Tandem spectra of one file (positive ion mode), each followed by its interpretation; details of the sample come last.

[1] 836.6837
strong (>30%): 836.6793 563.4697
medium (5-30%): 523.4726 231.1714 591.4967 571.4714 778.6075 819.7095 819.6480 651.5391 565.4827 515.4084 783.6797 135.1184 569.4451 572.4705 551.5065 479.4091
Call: Ion formula probably C53H90NO6+. Likely class: Glycerolipids. Confidence 0.83. Observed at 439 s.
Fragment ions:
  836.6793: C53H90NO6+ (precursor)
  819.6480: C53H87O6+
  778.6075: C50H82O6+•
  651.5391: C39H73NO6+•
  591.4967: C37H67O5+
  572.4705: C36H62NO4+
  571.4714: C37H63O4+
  569.4451: C36H59NO4+•
  565.4827: C35H65O5+
  523.4726: C33H63O4+
  515.4084: C33H55O4+
  479.4091: C30H55O4+

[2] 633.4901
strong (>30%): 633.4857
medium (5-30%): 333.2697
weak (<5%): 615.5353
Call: Ion formula probably C37H70KO5+. Another ion of the same compound would help confirm this. Observed at 420 s.

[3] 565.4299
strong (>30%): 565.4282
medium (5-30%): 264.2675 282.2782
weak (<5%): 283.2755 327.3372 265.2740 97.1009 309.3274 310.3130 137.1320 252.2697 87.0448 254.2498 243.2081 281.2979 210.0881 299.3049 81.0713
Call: Ion formula probably C32H62NaO4S+. Another ion of the same compound would help confirm this. Observed at 413 s.

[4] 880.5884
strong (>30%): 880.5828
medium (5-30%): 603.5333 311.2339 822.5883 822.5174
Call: C50H84NNaO8P+; most likely C50H84NO8P as [M+Na]+. No structure assigned. Likely class: Glycerophospholipids. This scan alone may not settle the call. Confidence 0.73. Observed at 379 s.
Fragment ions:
  880.5828: C50H84NNaO8P+ (precursor)
  822.5174: C47H76NaO8P+•

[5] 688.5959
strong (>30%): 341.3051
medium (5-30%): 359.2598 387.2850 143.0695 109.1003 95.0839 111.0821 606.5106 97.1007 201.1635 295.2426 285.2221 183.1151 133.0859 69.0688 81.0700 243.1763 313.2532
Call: C43H78NO5+; most likely C43H74O5 as [M+NH4]+. No structure assigned. Likely class: Glycerolipids. Confidence 0.88. Observed at 425 s.
Fragment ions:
  606.5106: C37H68NO5+
  341.3051: C21H41O3+
  313.2532: C22H33O+
  295.2426: C22H31+
  285.2221: C20H29O+
  201.1635: C15H21+
  143.0695: C7H11O3+
  109.1003: C8H13+
  97.1007: C7H13+
  81.0700: C6H9+
  69.0688: C5H9+

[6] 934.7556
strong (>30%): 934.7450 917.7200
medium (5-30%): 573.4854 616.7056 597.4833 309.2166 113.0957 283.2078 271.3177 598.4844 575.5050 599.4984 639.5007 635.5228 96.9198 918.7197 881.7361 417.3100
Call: Neutral losses: NH3 to 917.7200. Observed at 437 s.

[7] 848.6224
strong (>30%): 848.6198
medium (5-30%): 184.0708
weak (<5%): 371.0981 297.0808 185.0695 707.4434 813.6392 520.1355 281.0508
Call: Ion formula probably C49H87NO8P+. Observed at 398 s.

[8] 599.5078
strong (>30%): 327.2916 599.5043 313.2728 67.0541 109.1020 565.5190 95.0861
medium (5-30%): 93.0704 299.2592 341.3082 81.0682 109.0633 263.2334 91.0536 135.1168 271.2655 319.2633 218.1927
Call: Low-mass fragments fit 135.1168 C10H15+, 109.1020 C8H13+, 95.0861 C7H11+, 93.0704 C7H9+, 91.0536 C7H7+, 67.0541 C5H7+. Observed at 424 s.

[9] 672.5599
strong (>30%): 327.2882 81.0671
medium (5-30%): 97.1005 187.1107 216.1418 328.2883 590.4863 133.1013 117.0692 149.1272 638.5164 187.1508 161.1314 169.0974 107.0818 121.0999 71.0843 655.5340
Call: Ion formula probably C42H74NO5+. Observed at 407 s.
Fragment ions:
  638.5164: C41H68NO4+
  590.4863: C37H66O5+•
  327.2882: C20H39O3+
  187.1107: C13H15O+
  161.1314: C12H17+
  133.1013: C10H13+
  117.0692: C9H9+
  97.1005: C7H13+

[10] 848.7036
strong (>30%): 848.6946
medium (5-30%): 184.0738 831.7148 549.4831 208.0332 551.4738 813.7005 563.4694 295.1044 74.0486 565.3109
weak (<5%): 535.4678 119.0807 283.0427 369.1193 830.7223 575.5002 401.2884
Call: Low-mass fragments fit 119.0807 C4H11N2O2+. Observed at 438 s.

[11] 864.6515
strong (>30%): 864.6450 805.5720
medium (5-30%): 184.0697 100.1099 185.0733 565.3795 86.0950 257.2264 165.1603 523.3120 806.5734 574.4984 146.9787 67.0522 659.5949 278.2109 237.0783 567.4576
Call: Ion formula probably C48H92NNaO8P+. Likely class: Glycerophospholipids. Confidence 0.58. Observed at 421 s.
Fragment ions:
  864.6450: C48H92NNaO8P+ (precursor)
  805.5720: C45H83NaO8P+
  574.4984: C33H69NO4P+
  565.3795: C27H59NaO8P+
  278.2109: C17H28NO2+
  257.2264: C19H29+
  237.0783: C15H11NO2+•

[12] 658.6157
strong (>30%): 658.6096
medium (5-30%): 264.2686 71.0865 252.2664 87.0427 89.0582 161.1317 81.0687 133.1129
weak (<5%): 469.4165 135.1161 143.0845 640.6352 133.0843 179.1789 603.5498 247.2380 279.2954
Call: The ion is C41H81NNaO3+. Another ion of the same compound would help confirm this. Observed at 440 s.

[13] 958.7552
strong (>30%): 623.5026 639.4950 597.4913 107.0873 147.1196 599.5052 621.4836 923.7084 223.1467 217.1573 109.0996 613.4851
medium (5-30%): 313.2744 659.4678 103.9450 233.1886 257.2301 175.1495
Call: Ion formula probably C61H100NO7+. Confidence 0.59. Observed at 431 s.
Fragment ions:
  923.7084: C61H95O6+
  659.4678: C43H63O5+
  639.4950: C41H67O5+
  623.5026: C41H67O4+
  621.4836: C41H65O4+
  597.4913: C42H63NO+•
  313.2744: C19H37O3+
  233.1886: C16H25O+
  223.1467: C17H19+
  217.1573: C15H21O+

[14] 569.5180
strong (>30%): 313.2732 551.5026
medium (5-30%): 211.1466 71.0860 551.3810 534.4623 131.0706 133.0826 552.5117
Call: Ion formula probably C35H69O5+. Observed at 419 s.
Fragment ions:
  551.5026: C35H67O4+
  313.2732: C19H37O3+
  211.1466: C16H19+
  131.0706: C6H11O3+
  71.0860: C5H11+

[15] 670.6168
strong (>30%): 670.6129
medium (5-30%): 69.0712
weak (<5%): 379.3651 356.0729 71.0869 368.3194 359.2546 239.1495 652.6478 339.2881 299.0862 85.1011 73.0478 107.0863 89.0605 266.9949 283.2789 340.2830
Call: The ion is C42H81NNaO3+. Another ion of the same compound would help confirm this. Observed at 435 s.

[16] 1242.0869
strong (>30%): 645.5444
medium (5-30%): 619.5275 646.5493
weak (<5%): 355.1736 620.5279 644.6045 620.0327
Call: Ion formula probably C78H145O10+. Another ion of the same compound would help confirm this. Some main peaks are unassigned, so the spectrum may be mixed. Observed at 430 s.

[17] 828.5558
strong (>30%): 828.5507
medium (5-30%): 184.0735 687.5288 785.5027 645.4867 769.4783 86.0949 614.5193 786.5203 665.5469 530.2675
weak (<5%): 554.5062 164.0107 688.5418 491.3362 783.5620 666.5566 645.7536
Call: Ion formula probably C46H80NNaO8P+. Confidence 0.51. Observed at 401 s.
Fragment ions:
  828.5507: C46H80NNaO8P+ (precursor)
  786.5203: C44H76NaO8P+•
  769.4783: C43H71NaO8P+

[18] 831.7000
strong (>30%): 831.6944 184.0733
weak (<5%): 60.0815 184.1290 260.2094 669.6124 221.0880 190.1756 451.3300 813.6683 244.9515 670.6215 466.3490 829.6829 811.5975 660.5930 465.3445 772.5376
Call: C47H96N2O7P+; most likely C47H95N2O7P as [M+H]+. No structure assigned. Confidence 0.77. Observed at 414 s.
Fragment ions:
  831.6944: C47H96N2O7P+ (precursor)
  184.0733: C5H15NO4P+
  60.0815: C3H10N+

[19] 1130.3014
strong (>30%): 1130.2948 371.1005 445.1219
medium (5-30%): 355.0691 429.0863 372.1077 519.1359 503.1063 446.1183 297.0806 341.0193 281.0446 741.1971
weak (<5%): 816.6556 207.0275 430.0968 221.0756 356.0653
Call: Likely siloxane background ion. Confidence 0.95. Observed at 418 s.

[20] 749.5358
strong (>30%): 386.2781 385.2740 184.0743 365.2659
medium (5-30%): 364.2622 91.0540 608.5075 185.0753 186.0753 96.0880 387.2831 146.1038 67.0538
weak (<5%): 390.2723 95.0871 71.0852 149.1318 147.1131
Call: Neutral losses: C2H8NO4P to 608.5075. Low-mass fragments fit 91.0540 C7H7+, 67.0538 C5H7+. Often a marker: 91.0540 (benzyl or tropylium); isomers are possible. Observed at 383 s.

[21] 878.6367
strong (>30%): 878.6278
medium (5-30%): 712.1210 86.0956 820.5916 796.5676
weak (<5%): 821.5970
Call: Ion formula probably C50H89NO9P+. This scan alone may not settle the call. Confidence 0.80. Observed at 386 s.
Fragment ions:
  878.6278: C50H89NO9P+ (precursor)
  820.5916: C48H85O8P+•
  86.0956: C5H12N+

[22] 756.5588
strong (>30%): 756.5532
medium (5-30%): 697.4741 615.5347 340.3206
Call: Ion formula probably C42H79NO8P+. Confidence 0.81. Observed at 393 s.
Fragment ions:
  756.5532: C42H79NO8P+ (precursor)
  615.5347: C40H71O4+
  340.3206: C21H42NO2+

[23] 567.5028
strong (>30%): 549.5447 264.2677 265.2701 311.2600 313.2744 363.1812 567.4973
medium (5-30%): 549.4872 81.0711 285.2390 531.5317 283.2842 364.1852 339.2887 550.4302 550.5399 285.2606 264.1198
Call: Ion formula probably C35H67O5+. Another ion of the same compound would help confirm this. Some main peaks are unassigned, so the spectrum may be mixed. Observed at 406 s.

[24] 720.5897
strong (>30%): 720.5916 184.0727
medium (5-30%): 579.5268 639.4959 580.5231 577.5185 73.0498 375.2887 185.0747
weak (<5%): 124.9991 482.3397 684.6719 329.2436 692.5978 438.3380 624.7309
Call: C40H83NO7P+; most likely C40H82NO7P as [M+H]+. No structure assigned. Likely class: Glycerophospholipids. Confidence 0.80. Observed at 400 s.
Fragment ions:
  720.5916: C40H83NO7P+ (precursor)
  577.5185: C37H69O4+
  375.2887: C24H39O3+
  184.0727: C5H15NO4P+
  124.9991: C2H6O4P+

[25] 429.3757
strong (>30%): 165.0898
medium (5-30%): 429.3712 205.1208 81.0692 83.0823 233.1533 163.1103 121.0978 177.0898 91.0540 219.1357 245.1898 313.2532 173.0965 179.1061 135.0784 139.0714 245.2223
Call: C29H49O2+; most likely C29H48O2 as [M+H]+. No structure assigned. Likely class: Prenol lipids. Confidence 0.84. Observed at 402 s.
Fragment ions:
  429.3712: C29H49O2+ (precursor)
  313.2532: C22H33O+
  245.1898: C17H25O+
  233.1533: C15H21O2+
  205.1208: C13H17O2+
  179.1061: C11H15O2+
  177.0898: C11H13O2+
  173.0965: C12H13O+
  165.0898: C10H13O2+
  91.0540: C7H7+
  81.0692: C6H9+
Possible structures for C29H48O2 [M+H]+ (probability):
  0.30 C=C(C)CCCC(C)CCCC(C)CCCC1(C)CCc2c(C)c(O)c(C)c(C)c2O1
  0.05 C=C(C)C(CCC(C)CCCC(C)C)CCC1(C)CCc2c(C)c(O)c(C)c(C)c2O1
  0.65 not listed

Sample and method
Acquired on: 6560 Q-TOF LC/MS
Study design: Untargeted LC-HRMS lipidomics platform applied to zebrafish liver tissue.
Preparation in this study: Lipid extraction of zebrafish liver; LC-MS/MS on an Agilent 6560 ion mobility Q-TOF, MS2 acquisition of pooled QC samples.
Run type: pooled QC
Project: Lipidomics of zebrafish liver tissues
